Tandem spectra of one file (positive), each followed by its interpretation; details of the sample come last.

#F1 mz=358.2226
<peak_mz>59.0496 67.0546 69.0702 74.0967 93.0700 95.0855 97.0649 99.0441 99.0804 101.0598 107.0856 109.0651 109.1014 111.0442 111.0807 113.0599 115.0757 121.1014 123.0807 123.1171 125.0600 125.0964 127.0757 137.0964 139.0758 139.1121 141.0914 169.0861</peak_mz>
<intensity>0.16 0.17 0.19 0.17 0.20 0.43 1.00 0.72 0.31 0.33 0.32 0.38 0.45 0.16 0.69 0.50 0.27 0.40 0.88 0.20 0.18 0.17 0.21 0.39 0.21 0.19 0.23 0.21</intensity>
Ion C18H32NO6+, likely [M+NH4]+ of C18H28O6; structure open. Confidence 0.80. tR 4.1 min.
Annotated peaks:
  59.0496 C3H7O+
  67.0546 C5H7+
  69.0702 C5H9+
  93.0700 C7H9+
  95.0855 C7H11+
  97.0649 C6H9O+
  99.0441 C5H7O2+
  99.0804 C6H11O+
  101.0598 C5H9O2+
  107.0856 C8H11+
  109.0651 C7H9O+
  109.1014 C8H13+
  111.0442 C6H7O2+
  111.0807 C7H11O+
  113.0599 C6H9O2+
  115.0757 C6H11O2+
  123.1171 C9H15+
  125.0600 C7H9O2+
  125.0964 C8H13O+
  127.0757 C7H11O2+
  137.0964 C9H13O+
  139.0758 C8H11O2+
  139.1121 C9H15O+
  141.0914 C8H13O2+
  169.0861 C9H13O3+ (loss of C9H19NO3)

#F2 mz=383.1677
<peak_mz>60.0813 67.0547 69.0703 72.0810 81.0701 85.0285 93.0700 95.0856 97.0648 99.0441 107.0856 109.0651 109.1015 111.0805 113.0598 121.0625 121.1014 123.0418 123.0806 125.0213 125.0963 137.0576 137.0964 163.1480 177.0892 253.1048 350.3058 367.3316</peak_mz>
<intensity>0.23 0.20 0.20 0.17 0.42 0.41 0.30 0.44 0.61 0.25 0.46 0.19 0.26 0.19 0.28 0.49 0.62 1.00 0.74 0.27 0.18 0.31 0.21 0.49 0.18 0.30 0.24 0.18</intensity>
Ion C17H28NaO8+, likely [M+Na]+ of C17H28O8; structure open. Confidence 0.84. tR 4.1 min.
Annotated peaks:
  67.0547 C5H7+
  69.0703 C5H9+
  81.0701 C6H9+
  85.0285 C4H5O2+
  93.0700 C7H9+
  95.0856 C7H11+
  97.0648 C6H9O+
  99.0441 C5H7O2+
  107.0856 C8H11+
  109.0651 C7H9O+
  109.1015 C8H13+
  111.0805 C7H11O+
  113.0598 C6H9O2+
  121.0625 C6H10NaO+
  123.0418 C5H8NaO2+
  125.0213 C4H6NaO3+
  125.0963 C8H13O+
  137.0576 C6H10NaO2+
  137.0964 C9H13O+
  163.1480 C12H19+
  177.0892 C9H14NaO2+
  253.1048 C11H18NaO5+ (loss of C6H10O3)

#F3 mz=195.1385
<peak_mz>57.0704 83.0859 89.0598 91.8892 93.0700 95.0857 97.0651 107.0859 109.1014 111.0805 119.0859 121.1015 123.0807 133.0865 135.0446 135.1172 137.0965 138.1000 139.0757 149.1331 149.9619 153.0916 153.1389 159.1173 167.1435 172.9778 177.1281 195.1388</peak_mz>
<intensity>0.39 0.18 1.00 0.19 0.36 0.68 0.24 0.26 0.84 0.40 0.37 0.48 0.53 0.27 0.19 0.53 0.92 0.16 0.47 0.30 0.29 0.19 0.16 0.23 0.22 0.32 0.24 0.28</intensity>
Ion C12H19O2+, likely [M+H]+ of C12H18O2; structure open. Confidence 0.87. tR 4.2 min.
Annotated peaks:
  57.0704 C4H9+ (loss of C8H10O2)
  83.0859 C6H11+ (loss of C6H8O2)
  93.0700 C7H9+ (loss of C5H10O2)
  95.0857 C7H11+ (loss of C5H8O2)
  97.0651 C6H9O+ (loss of C6H10O)
  107.0859 C8H11+ (loss of C4H8O2)
  109.1014 C8H13+ (loss of C4H6O2)
  111.0805 C7H11O+ (loss of C5H8O)
  119.0859 C9H11+ (loss of C3H8O2)
  135.1172 C10H15+ (loss of C2H4O2)
  137.0965 C9H13O+ (loss of C3H6O)
  139.0757 C8H11O2+ (loss of C4H8)
  149.1331 C11H17+ (loss of CH2O2)
  153.0916 C9H13O2+ (loss of C3H6)
  159.1173 C12H15+ (loss of 2 H2O)
  167.1435 C11H19O+ (loss of CO)
  177.1281 C12H17O+ (loss of H2O)
  195.1388 precursor

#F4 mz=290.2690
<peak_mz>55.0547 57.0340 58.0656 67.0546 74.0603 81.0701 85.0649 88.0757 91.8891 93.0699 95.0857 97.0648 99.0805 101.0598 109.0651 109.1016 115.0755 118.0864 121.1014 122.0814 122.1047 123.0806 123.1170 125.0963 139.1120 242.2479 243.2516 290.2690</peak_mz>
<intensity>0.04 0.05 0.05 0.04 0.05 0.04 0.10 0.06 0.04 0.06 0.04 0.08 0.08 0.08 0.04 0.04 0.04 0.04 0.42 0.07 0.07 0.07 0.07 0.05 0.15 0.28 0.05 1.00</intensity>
Best ion formula, uncertain: C16H36NO3+. Confidence 0.63. tR 4.3 min.
Annotated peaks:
  55.0547 C4H7+
  57.0340 C3H5O+
  58.0656 C3H8N+
  67.0546 C5H7+
  74.0603 C3H8NO+
  81.0701 C6H9+
  85.0649 C5H9O+
  88.0757 C4H10NO+
  93.0699 C7H9+ (loss of C9H27NO3)
  95.0857 C7H11+ (loss of C9H25NO3)
  97.0648 C6H9O+ (loss of C10H27NO2)
  99.0805 C6H11O+ (loss of C10H25NO2)
  101.0598 C5H9O2+ (loss of C11H27NO)
  109.0651 C7H9O+ (loss of C9H27NO2)
  109.1016 C8H13+ (loss of C8H23NO3)
  115.0755 C6H11O2+ (loss of C10H25NO)
  118.0864 C5H12NO2+ (loss of C11H24O)
  122.0814 C4H12NO3+ (loss of C12H24)
  123.1170 C9H15+ (loss of C7H21NO3)
  125.0963 C8H13O+ (loss of C8H23NO2)
  139.1120 C9H15O+ (loss of C7H21NO2)
  242.2479 C15H32NO+ (loss of CH4O2)
  290.2690 precursor
Candidates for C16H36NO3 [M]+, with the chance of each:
  dodecyl-hydroxy-bis(2-hydroxyethyl)azanium, CCCCCCCCCCCC[N+](O)(CCO)CCO: 0.17
  CCCCCCCCCCCC[N+](CO)(CO)CCO (in silico): 0.04
  something else: 0.79

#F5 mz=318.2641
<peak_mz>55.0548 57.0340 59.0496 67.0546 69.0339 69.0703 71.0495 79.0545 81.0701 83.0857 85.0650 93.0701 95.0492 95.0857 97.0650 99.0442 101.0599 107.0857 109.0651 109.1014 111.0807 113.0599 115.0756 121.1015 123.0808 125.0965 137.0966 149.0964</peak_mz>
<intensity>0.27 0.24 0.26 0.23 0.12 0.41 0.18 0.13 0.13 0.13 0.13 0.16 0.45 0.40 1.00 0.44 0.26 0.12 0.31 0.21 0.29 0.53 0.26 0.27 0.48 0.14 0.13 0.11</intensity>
Best ion formula, uncertain: C17H36NO4+. Confidence 0.65. tR 4.2 min.
Annotated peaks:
  55.0548 C4H7+
  57.0340 C3H5O+
  59.0496 C3H7O+
  67.0546 C5H7+
  69.0339 C4H5O+
  69.0703 C5H9+
  71.0495 C4H7O+
  79.0545 C6H7+
  81.0701 C6H9+
  83.0857 C6H11+
  85.0650 C5H9O+
  93.0701 C7H9+
  95.0492 C6H7O+
  95.0857 C7H11+
  97.0650 C6H9O+
  99.0442 C5H7O2+
  101.0599 C5H9O2+
  107.0857 C8H11+
  109.0651 C7H9O+
  109.1014 C8H13+
  111.0807 C7H11O+
  113.0599 C6H9O2+
  115.0756 C6H11O2+
  125.0965 C8H13O+ (loss of C9H23NO3)
  137.0966 C9H13O+ (loss of C8H23NO3)
  149.0964 C10H13O+ (loss of C7H23NO3)

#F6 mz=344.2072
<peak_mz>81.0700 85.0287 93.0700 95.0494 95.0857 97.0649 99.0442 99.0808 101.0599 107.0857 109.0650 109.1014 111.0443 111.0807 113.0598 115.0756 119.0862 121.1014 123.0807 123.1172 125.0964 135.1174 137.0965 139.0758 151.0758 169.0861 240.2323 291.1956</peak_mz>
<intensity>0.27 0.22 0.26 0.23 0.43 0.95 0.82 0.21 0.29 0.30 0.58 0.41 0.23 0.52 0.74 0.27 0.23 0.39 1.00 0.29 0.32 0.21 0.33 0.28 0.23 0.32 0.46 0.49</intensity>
Best ion formula, uncertain: C17H30NO6+. Confidence 0.84. tR 4.2 min.
Annotated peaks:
  81.0700 C6H9+
  85.0287 C4H5O2+
  93.0700 C7H9+
  95.0494 C6H7O+
  95.0857 C7H11+
  97.0649 C6H9O+
  99.0442 C5H7O2+
  99.0808 C6H11O+
  101.0599 C5H9O2+
  107.0857 C8H11+
  109.0650 C7H9O+
  109.1014 C8H13+
  111.0443 C6H7O2+
  111.0807 C7H11O+
  113.0598 C6H9O2+
  115.0756 C6H11O2+
  119.0862 C9H11+
  123.1172 C9H15+
  125.0964 C8H13O+
  135.1174 C10H15+
  137.0965 C9H13O+
  139.0758 C8H11O2+
  151.0758 C9H11O2+ (loss of C8H19NO4)
  169.0861 C9H13O3+ (loss of C8H17NO3)

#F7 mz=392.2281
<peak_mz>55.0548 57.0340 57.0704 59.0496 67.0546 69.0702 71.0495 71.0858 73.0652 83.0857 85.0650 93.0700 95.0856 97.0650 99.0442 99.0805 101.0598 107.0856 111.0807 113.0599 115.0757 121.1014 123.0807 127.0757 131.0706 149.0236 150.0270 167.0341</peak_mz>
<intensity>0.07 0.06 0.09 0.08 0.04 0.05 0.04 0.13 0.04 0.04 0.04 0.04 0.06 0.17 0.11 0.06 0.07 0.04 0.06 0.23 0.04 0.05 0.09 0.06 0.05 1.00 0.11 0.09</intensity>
Best ion formula, uncertain: C18H34NO8+. Confidence 0.76. tR 4.2 min.
Annotated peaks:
  55.0548 C4H7+
  57.0340 C3H5O+
  57.0704 C4H9+
  59.0496 C3H7O+
  67.0546 C5H7+
  69.0702 C5H9+
  71.0495 C4H7O+
  71.0858 C5H11+
  73.0652 C4H9O+
  85.0650 C5H9O+
  93.0700 C7H9+
  95.0856 C7H11+
  97.0650 C6H9O+
  99.0442 C5H7O2+
  99.0805 C6H11O+
  101.0598 C5H9O2+
  111.0807 C7H11O+
  113.0599 C6H9O2+
  127.0757 C7H11O2+
  131.0706 C6H11O3+
  149.0236 C8H5O3+
  167.0341 C8H7O4+

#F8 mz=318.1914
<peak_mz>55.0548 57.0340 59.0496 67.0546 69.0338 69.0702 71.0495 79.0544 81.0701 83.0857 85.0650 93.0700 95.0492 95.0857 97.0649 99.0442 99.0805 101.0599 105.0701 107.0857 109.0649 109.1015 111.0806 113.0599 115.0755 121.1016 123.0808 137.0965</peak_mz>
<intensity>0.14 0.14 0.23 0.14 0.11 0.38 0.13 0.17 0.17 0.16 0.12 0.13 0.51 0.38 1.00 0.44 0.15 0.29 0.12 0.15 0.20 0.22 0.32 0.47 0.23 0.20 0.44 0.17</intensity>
Ion C15H28NO6+, likely [M+NH4]+ of C15H24O6; structure open. Confidence 0.85. tR 4.2 min.
Annotated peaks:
  55.0548 C4H7+
  57.0340 C3H5O+
  59.0496 C3H7O+
  67.0546 C5H7+
  69.0338 C4H5O+
  69.0702 C5H9+
  71.0495 C4H7O+
  79.0544 C6H7+
  81.0701 C6H9+
  83.0857 C6H11+
  85.0650 C5H9O+
  93.0700 C7H9+
  95.0492 C6H7O+
  95.0857 C7H11+
  97.0649 C6H9O+
  99.0442 C5H7O2+
  99.0805 C6H11O+
  101.0599 C5H9O2+
  105.0701 C8H9+
  107.0857 C8H11+
  109.0649 C7H9O+
  109.1015 C8H13+
  111.0806 C7H11O+
  113.0599 C6H9O2+
  115.0755 C6H11O2+
  137.0965 C9H13O+ (loss of C6H15NO5)

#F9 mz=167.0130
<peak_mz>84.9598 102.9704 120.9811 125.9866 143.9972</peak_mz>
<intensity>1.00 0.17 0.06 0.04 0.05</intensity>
Reads as inorganic or metal-containing ion. Confidence 0.80. tR 4.2 min.

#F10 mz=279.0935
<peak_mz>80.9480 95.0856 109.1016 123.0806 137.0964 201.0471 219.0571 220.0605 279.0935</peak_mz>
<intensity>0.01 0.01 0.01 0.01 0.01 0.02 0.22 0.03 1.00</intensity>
Best ion formula, uncertain: C18H16OP+. tR 4.2 min.

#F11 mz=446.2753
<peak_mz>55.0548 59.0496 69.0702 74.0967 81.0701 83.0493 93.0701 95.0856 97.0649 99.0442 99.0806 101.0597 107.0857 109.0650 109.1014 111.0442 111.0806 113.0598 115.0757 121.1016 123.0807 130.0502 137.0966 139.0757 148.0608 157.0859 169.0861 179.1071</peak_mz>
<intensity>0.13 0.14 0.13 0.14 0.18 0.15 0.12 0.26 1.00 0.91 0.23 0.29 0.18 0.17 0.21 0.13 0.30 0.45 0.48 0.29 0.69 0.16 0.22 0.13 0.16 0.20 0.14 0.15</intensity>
Ion C22H40NO8+, likely [M+NH4]+ of C22H36O8; structure open. Confidence 0.76. tR 4.2 min.
Annotated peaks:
  55.0548 C4H7+
  59.0496 C3H7O+
  69.0702 C5H9+
  81.0701 C6H9+
  83.0493 C5H7O+
  93.0701 C7H9+
  95.0856 C7H11+
  97.0649 C6H9O+
  99.0442 C5H7O2+
  99.0806 C6H11O+
  101.0597 C5H9O2+
  107.0857 C8H11+
  109.0650 C7H9O+
  109.1014 C8H13+
  111.0442 C6H7O2+
  111.0806 C7H11O+
  113.0598 C6H9O2+
  115.0757 C6H11O2+
  137.0966 C9H13O+
  139.0757 C8H11O2+
  157.0859 C8H13O3+
  169.0861 C9H13O3+
  179.1071 C11H15O2+

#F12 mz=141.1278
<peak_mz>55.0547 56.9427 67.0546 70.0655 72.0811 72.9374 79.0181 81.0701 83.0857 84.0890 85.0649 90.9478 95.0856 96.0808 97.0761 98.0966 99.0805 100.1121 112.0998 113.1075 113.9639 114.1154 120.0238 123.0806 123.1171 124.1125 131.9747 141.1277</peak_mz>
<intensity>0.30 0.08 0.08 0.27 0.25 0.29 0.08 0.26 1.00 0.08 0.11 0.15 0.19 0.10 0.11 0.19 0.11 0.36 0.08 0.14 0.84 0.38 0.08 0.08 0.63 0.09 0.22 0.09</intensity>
Precursor loses H2O to 123.1171, C3H6 to 99.0805, C2H6O to 95.0856, C4H8 to 85.0649. Small ions: 123.1171 C9H15+, 113.1075 C6H13N2+, 100.1121 C6H14N+, 98.0966 C6H12N+, 97.0761 C5H9N2+, 96.0808 C6H10N+, 95.0856 C7H11+, 83.0857 C6H11+, 81.0701 C6H9+, 72.0811 C4H10N+, 70.0655 C4H8N+, 67.0546 C5H7+, 55.0547 C4H7+. Commonly read as 70.0655 (proline immonium), though other structures fit. tR 4.1 min.

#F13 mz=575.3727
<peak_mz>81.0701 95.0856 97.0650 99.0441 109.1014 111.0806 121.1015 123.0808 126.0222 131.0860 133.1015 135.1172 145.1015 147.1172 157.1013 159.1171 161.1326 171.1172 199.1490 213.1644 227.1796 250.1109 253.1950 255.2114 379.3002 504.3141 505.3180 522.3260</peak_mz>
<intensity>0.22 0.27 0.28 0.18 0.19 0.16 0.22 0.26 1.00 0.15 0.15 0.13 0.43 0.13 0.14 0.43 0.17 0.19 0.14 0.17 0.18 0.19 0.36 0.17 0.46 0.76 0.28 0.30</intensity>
Tentatively CC(CCCC(C)C1CCC2C3C(O)CC4CC(O)CCC4(C)C3CC(O)C12C)C(=O)NCCS(=O)(=O)O or a related isomer (C29H51NO7S, [M+NH4]+). Class: Steroids and steroid derivatives. Confidence 0.52. tR 4.1 min.
Annotated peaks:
  81.0701 C6H9+
  95.0856 C7H11+
  97.0650 C6H9O+
  99.0441 C5H7O2+
  109.1014 C8H13+
  111.0806 C7H11O+
  126.0222 C2H8NO3S+
  131.0860 C10H11+
  133.1015 C10H13+
  135.1172 C10H15+
  145.1015 C11H13+
  147.1172 C11H15+
  157.1013 C12H13+
  159.1171 C12H15+
  161.1326 C12H17+
  171.1172 C13H15+
  199.1490 C15H19+
  213.1644 C16H21+
  227.1796 C17H23+
  250.1109 C10H20NO4S+
  253.1950 C19H25+
  255.2114 C19H27+
  504.3141 C29H46NO4S+ (loss of H9NO3)
  522.3260 C29H48NO5S+ (loss of 2 H2O + NH3)
Candidates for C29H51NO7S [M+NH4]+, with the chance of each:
  CC(CCCC(C)C1CCC2C3C(O)CC4CC(O)CCC4(C)C3CC(O)C12C)C(=O)NCCS(=O)(=O)O: 0.25
  something else: 0.75

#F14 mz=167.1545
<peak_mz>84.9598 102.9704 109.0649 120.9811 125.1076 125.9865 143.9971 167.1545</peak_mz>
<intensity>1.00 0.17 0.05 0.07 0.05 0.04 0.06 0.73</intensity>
Best ion formula, uncertain: C10H19N2+. This spectrum alone may not be enough to confirm it. Much of the strong signal is not assigned to this ion. tR 4.2 min.

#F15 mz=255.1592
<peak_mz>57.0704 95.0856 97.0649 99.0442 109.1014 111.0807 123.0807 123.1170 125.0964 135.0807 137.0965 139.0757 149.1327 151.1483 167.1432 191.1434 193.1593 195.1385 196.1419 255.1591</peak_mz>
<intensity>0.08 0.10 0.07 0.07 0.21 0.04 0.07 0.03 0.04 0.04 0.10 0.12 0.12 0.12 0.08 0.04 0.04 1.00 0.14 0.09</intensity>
Ion C14H23O4+, likely [M+H]+ of C14H22O4; structure open. Confidence 0.90. tR 4.2 min.
Annotated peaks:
  57.0704 C4H9+ (loss of C10H14O4)
  95.0856 C7H11+ (loss of C7H12O4)
  97.0649 C6H9O+ (loss of C8H14O3)
  99.0442 C5H7O2+ (loss of C9H16O2)
  109.1014 C8H13+ (loss of C6H10O4)
  125.0964 C8H13O+ (loss of C6H10O3)
  137.0965 C9H13O+ (loss of C5H10O3)
  139.0757 C8H11O2+ (loss of C6H12O2)
  149.1327 C11H17+ (loss of C3H6O4)
  151.1483 C11H19+ (loss of C3H4O4)
  167.1432 C11H19O+ (loss of C3H4O3)
  191.1434 C13H19O+ (loss of CH2O2 + H2O)
  195.1385 C12H19O2+ (loss of C2H4O2)
  255.1591 precursor

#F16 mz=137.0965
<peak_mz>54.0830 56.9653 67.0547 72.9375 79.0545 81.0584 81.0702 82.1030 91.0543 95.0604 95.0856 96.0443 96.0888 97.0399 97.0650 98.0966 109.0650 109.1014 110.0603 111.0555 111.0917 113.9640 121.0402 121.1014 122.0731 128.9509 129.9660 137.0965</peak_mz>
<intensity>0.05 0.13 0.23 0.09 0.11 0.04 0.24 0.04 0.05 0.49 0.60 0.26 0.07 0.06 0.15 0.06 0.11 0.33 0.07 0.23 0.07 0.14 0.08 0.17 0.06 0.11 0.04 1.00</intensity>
The ion is C9H13O+. A better scan would help confirm this. tR 4.2 min.

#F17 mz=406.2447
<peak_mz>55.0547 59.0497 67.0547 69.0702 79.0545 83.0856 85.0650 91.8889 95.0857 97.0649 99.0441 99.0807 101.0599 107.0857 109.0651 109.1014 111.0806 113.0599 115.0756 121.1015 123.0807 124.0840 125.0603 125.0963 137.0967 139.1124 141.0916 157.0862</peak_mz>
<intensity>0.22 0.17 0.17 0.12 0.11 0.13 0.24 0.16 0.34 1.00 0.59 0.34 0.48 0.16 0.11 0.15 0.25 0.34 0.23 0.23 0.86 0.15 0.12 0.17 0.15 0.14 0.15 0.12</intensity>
Ion C19H36NO8+, likely [M+NH4]+ of C19H32O8; structure open. Confidence 0.86. tR 4.2 min.
Annotated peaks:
  55.0547 C4H7+
  59.0497 C3H7O+
  67.0547 C5H7+
  69.0702 C5H9+
  79.0545 C6H7+
  83.0856 C6H11+
  85.0650 C5H9O+
  95.0857 C7H11+
  97.0649 C6H9O+
  99.0441 C5H7O2+
  99.0807 C6H11O+
  101.0599 C5H9O2+
  107.0857 C8H11+
  109.0651 C7H9O+
  109.1014 C8H13+
  111.0806 C7H11O+
  113.0599 C6H9O2+
  115.0756 C6H11O2+
  125.0603 C7H9O2+
  125.0963 C8H13O+
  137.0967 C9H13O+
  139.1124 C9H15O+
  141.0916 C8H13O2+
  157.0862 C8H13O3+

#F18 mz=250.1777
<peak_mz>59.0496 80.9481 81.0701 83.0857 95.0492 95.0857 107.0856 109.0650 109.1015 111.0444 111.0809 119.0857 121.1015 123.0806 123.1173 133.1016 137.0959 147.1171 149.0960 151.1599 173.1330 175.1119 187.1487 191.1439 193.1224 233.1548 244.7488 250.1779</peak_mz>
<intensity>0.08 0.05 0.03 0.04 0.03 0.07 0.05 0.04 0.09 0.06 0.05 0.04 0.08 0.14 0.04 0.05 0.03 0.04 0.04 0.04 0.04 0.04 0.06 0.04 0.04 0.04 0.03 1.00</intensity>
Tentatively 13-aminotridec-8-enoic acid, NCCCCC=CCCCCCCC(=O)O or a related isomer (C13H25NO2, [M+Na]+). Class: Fatty Acyls. This ion alone may not settle the call. Confidence 0.59. tR 4.2 min.
Annotated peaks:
  59.0496 C3H7O+ (loss of C10H18NNaO)
  81.0701 C6H9+ (loss of C7H16NNaO2)
  83.0857 C6H11+ (loss of C7H14NNaO2)
  95.0492 C6H7O+ (loss of C7H18NNaO)
  95.0857 C7H11+ (loss of C6H14NNaO2)
  107.0856 C8H11+ (loss of C5H14NNaO2)
  109.0650 C7H9O+ (loss of C6H16NNaO)
  109.1015 C8H13+ (loss of C5H12NNaO2)
  111.0444 C6H7O2+ (loss of C7H18NNa)
  111.0809 C7H11O+ (loss of C6H14NNaO)
  119.0857 C9H11+ (loss of C4H14NNaO2)
  123.1173 C9H15+ (loss of C4H10NNaO2)
  133.1016 C10H13+ (loss of C3H12NNaO2)
  137.0959 C9H13O+ (loss of C4H12NNaO)
  147.1171 C11H15+ (loss of C2H10NNaO2)
  149.0960 C10H13O+ (loss of C3H12NNaO)
  173.1330 C13H17+ (loss of H8NNaO2)
  191.1439 C13H19O+ (loss of H6NNaO)
  250.1779 precursor

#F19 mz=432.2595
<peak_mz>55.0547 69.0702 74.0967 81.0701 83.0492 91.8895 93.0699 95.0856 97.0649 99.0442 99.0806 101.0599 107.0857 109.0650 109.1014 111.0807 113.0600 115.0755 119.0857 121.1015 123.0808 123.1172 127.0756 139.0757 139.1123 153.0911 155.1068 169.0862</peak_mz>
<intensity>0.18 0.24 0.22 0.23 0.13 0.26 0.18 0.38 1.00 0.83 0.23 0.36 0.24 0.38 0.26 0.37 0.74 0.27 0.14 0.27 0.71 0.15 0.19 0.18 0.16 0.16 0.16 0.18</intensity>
Best ion formula, uncertain: C21H38NO8+. Confidence 0.80. tR 4.3 min.
Annotated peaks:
  55.0547 C4H7+
  69.0702 C5H9+
  81.0701 C6H9+
  83.0492 C5H7O+
  93.0699 C7H9+
  95.0856 C7H11+
  97.0649 C6H9O+
  99.0442 C5H7O2+
  99.0806 C6H11O+
  101.0599 C5H9O2+
  107.0857 C8H11+
  109.0650 C7H9O+
  109.1014 C8H13+
  111.0807 C7H11O+
  113.0600 C6H9O2+
  115.0755 C6H11O2+
  119.0857 C9H11+
  123.1172 C9H15+
  127.0756 C7H11O2+
  139.0757 C8H11O2+
  139.1123 C9H15O+
  153.0911 C9H13O2+
  155.1068 C9H15O2+
  169.0862 C9H13O3+

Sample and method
Organism: Mus musculus
MS platform: Q Exactive
Study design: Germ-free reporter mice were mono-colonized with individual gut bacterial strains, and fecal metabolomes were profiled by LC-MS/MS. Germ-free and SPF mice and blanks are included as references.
Treatment: mono-colonized with Collinsella aerofaciens
Material: feces
Dataset: Mono-Colonized GF Reporter Mice
Keywords: Germ-free, Mouse
